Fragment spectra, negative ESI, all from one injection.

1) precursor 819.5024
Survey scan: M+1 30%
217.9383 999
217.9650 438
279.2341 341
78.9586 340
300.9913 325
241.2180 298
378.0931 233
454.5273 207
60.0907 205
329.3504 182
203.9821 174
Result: Best ion formula, uncertain: C42H76O13P-. This scan alone may not settle the call. It comes off at 10.7 min. Collision energy 40.

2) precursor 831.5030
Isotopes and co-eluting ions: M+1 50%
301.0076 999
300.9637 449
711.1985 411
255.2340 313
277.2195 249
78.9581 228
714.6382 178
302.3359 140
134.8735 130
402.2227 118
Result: Best ion formula, uncertain: C43H76O13P-. It comes off at 10.8 min. Collision energy 40.

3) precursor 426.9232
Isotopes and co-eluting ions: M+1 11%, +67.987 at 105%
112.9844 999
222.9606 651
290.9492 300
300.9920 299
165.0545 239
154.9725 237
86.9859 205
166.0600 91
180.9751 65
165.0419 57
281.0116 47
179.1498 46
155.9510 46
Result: Reads as inorganic or metal-containing ion. It comes off at 10.8 min. Collision energy 40.

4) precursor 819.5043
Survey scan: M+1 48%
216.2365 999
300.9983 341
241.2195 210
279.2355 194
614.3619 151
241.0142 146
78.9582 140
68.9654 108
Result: Best ion formula, uncertain: C42H76O13P-. It comes off at 10.8 min. Collision energy 40.

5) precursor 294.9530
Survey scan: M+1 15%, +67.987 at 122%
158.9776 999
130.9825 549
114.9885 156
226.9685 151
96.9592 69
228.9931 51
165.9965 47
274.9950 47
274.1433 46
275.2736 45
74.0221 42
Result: Reads as inorganic or metal-containing ion. It comes off at 10.8 min. Collision energy 40.

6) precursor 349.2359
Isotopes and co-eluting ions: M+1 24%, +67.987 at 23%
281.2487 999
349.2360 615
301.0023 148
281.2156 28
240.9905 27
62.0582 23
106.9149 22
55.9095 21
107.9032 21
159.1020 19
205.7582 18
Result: Best ion formula, uncertain: C21H33O4-. It comes off at 10.8 min. Collision energy 40.

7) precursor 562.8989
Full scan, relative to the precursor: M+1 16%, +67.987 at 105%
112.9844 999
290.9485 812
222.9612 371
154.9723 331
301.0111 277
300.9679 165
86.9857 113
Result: Reads as inorganic or metal-containing ion. It comes off at 10.8 min. Collision energy 40.

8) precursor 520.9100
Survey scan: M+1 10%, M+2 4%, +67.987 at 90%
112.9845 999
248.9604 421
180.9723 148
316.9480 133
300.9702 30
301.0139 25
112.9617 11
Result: Reads as inorganic or metal-containing ion. It comes off at 10.8 min. Collision energy 40.

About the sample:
Species: Triticum aestivum
Acquired on: Thermo Q Exactive HF-X Orbitrap
Run details: strain: Zhoumai 22; extract: 80% methanol; material: grain; method: negative polarity, C18; chromatography: Reversed phase; Thermo Hypersil GOLD C18 (100 x 2.1mm, 1.9um); cultivar: ZM22
Project: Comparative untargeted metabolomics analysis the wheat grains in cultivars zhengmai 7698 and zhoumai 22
